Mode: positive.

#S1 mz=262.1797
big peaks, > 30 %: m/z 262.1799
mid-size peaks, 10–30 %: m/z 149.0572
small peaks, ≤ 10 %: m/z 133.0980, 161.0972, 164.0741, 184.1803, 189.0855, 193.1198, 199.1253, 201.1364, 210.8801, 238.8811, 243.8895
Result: Ion formula probably C16H24NO2+. A better scan would help confirm this. RT = 13.5 min

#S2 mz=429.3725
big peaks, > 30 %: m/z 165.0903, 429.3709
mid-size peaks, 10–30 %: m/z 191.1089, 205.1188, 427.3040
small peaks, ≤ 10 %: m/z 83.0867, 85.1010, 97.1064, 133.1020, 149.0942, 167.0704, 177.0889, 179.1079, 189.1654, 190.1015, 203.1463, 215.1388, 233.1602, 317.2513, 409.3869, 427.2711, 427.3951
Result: Ion formula probably C29H49O2+. RT = 13.3 min

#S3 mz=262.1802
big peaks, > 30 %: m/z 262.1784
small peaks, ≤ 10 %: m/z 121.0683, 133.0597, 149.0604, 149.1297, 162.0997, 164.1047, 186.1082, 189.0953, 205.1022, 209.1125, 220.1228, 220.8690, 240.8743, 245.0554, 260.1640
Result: Ion formula probably C16H24NO2+. A better scan would help confirm this. RT = 13.5 min

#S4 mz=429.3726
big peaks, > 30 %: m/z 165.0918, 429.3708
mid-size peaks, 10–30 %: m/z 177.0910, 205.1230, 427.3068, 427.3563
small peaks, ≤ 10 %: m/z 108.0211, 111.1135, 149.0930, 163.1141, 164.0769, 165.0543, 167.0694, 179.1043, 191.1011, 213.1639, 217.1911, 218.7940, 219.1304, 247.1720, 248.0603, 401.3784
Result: Ion formula probably C29H49O2+. RT = 13.3 min

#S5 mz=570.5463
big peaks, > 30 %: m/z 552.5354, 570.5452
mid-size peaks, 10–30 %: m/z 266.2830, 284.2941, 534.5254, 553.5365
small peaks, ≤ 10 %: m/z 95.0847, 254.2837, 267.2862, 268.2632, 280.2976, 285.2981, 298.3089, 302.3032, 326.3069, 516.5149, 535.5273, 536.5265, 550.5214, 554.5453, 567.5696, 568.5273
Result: Tentatively the lipid Cer 35:0;O3 (C35H71NO4, [M+H]+). RT = 13.5 min.
Peaks: 254.2837 C17H36N+; 266.2830 C18H36N+; 268.2632 C17H34NO+; 280.2976 C19H38N+; 284.2941 C18H38NO+; 298.3089 C19H40NO+; 302.3032 C18H40NO2+; 552.5354 C35H70NO3+ loss of H2O; 570.5452 precursor

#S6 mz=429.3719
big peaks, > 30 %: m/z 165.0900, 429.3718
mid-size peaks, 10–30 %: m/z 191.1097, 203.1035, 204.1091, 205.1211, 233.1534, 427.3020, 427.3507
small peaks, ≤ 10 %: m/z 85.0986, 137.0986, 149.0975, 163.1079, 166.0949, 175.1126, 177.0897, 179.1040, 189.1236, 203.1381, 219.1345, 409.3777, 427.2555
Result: Composition C29H49O2+; not identified further. RT = 13.4 min

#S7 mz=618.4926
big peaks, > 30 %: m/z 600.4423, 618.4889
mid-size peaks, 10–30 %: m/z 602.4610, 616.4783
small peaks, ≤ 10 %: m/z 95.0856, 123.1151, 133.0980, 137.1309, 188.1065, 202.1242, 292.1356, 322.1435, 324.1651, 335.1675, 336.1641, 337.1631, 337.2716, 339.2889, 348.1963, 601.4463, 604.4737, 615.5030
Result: Low-mass fragments fit 95.0856 C7H11+. RT = 13.3 min

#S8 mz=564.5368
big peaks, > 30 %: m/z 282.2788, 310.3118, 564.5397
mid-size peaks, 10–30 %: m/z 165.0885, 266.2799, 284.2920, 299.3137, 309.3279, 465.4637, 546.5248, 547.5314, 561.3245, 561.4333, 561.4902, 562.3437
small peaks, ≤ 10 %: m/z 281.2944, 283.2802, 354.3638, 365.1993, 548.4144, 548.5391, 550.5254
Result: Composition C36H70NO3+; not identified further. A better scan would help confirm this. RT = 13.6 min

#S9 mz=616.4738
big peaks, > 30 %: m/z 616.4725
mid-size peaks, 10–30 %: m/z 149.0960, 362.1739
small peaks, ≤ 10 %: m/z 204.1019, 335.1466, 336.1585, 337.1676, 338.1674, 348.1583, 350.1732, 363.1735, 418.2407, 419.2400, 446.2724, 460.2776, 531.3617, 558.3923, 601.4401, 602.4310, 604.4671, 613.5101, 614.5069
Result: Low-mass fragments fit 149.0960 C10H13O+. Candidate ion formulas, none certain: C41H62NO3+ (52% of fragment height). RT = 13.4 min

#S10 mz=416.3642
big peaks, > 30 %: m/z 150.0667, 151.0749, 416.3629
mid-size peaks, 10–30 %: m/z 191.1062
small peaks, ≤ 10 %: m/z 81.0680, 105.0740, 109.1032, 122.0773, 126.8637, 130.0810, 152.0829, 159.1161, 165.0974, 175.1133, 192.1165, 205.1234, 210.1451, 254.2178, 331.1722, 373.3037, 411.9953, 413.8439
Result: Low-mass fragments fit 159.1161 C12H15+. Candidate ion formulas, none certain: C24H51NO2P+ (46% of fragment height). RT = 13.3 min

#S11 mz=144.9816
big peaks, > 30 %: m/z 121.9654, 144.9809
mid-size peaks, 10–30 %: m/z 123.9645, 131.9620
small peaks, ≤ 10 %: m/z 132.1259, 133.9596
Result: Reads as inorganic or metal-containing ion. RT = 13.5 min

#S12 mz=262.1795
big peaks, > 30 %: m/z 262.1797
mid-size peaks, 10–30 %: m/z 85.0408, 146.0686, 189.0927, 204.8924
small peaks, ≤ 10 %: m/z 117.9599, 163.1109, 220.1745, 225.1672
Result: Ion formula probably C16H24NO2+. RT = 13.5 min

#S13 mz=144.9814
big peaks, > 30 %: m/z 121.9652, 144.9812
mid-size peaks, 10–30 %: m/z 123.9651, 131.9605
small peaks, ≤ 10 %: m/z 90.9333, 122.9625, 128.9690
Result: Reads as inorganic or metal-containing ion. RT = 13.3 min

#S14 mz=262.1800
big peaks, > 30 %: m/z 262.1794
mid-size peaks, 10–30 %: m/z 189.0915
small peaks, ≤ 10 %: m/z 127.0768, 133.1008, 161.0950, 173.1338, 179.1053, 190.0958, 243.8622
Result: Composition C16H24NO2+; not identified further. RT = 13.4 min

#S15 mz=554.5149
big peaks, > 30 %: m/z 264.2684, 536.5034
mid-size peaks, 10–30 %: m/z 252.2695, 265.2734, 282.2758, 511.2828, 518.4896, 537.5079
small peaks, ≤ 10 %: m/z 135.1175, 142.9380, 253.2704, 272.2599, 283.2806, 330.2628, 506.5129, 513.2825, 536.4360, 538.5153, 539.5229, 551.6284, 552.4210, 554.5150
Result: Tentatively the lipid Cer 34:1;O3 (C34H67NO4, [M+H]+). A better scan would help confirm this. RT = 13.4 min.
Peaks: 264.2684 C18H34N+; 518.4896 C34H64NO2+ loss of 2 H2O; 536.5034 C34H66NO3+ loss of H2O; 554.5150 precursor

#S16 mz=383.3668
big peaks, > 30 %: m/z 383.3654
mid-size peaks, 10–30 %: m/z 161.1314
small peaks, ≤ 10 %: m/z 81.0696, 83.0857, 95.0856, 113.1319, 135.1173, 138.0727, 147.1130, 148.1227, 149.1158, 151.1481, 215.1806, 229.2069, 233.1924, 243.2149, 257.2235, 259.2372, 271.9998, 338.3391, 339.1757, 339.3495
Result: Ion formula probably C28H47+. RT = 13.6 min

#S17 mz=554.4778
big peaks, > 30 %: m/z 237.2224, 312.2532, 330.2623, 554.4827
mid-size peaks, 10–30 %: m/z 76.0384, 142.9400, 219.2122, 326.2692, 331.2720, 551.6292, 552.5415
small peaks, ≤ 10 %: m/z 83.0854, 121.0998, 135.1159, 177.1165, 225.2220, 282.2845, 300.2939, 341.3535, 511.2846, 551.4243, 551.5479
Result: Low-mass fragments fit 135.1159 C10H15+, 83.0854 C6H11+, 76.0384 C2H6NO2+. RT = 13.5 min

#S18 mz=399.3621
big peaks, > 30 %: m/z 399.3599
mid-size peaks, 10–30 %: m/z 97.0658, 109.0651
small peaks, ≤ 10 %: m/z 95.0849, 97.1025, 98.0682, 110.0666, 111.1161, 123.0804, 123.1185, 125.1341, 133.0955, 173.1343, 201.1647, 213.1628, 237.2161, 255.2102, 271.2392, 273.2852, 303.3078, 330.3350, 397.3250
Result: Ion C28H47O+, likely [M+H]+ of C28H46O; structure open. Likely class: Steroids and steroid derivatives. RT = 13.3 min.
Chance of each structure for C28H46O [M+H]+: 0.20 CCC(C)CCCC(C)C1CCC2C3CCC4=CC(=O)CCC4(C)C3CCC12C; 0.14 campest-4-en-3-one, CC(C)C(C)CCC(C)C1CCC2C3CCC4=CC(=O)CCC4(C)C3CCC12C; 0.06 CC(C)CCCC(C)C1CCC2C3C(C)CC4=CC(=O)CCC4(C)C3CCC12C; 0.60 other
Peaks: 95.0849 C7H11+; 109.0651 C7H9O+; 111.1161 C8H15+; 123.0804 C8H11O+; 213.1628 C16H21+ loss of C12H26O; 255.2102 C19H27+ loss of C9H20O; 399.3599 precursor

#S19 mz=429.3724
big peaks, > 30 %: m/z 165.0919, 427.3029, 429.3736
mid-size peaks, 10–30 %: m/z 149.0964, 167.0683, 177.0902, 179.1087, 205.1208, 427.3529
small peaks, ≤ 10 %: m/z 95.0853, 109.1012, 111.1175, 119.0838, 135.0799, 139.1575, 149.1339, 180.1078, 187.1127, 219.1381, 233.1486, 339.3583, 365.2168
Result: Ion formula probably C29H49O2+. RT = 13.3 min

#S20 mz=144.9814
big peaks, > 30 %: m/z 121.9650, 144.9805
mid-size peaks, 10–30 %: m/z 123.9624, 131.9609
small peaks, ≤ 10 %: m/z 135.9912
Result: Reads as inorganic or metal-containing ion. RT = 13.4 min

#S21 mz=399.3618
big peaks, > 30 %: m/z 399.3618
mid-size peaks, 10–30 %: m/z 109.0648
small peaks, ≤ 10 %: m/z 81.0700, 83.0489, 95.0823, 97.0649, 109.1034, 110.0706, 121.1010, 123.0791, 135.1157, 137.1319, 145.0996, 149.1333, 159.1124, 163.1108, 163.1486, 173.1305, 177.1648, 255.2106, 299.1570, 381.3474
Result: Tentatively campest-4-en-3-one, CC(C)C(C)CCC(C)C1CCC2C3CCC4=CC(=O)CCC4(C)C3CCC12C (C28H46O, [M+H]+). RT = 13.4 min.
Chance of each structure for C28H46O [M+H]+: 0.67 campest-4-en-3-one, CC(C)C(C)CCC(C)C1CCC2C3CCC4=CC(=O)CCC4(C)C3CCC12C; 0.03 CCC(C)CCCC(C)C1CCC2C3CCC4=CC(=O)CCC4(C)C3CCC12C; 0.30 other
Peaks: 81.0700 C6H9+; 83.0489 C5H7O+; 97.0649 C6H9O+; 109.0648 C7H9O+; 121.1010 C9H13+; 123.0791 C8H11O+; 135.1157 C10H15+; 137.1319 C10H17+; 163.1108 C11H15O+; 255.2106 C19H27+ loss of C9H20O; 399.3618 precursor

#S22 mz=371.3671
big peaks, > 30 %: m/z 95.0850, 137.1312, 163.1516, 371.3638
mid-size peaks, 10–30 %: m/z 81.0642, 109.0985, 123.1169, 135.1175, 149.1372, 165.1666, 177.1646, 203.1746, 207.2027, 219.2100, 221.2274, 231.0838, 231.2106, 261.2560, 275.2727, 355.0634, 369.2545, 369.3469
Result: Composition C27H47+; not identified further. RT = 13.7 min

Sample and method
Sample origin: Mus musculus
Acquired on: maXis
Study: CalTech murine model autism study
Repository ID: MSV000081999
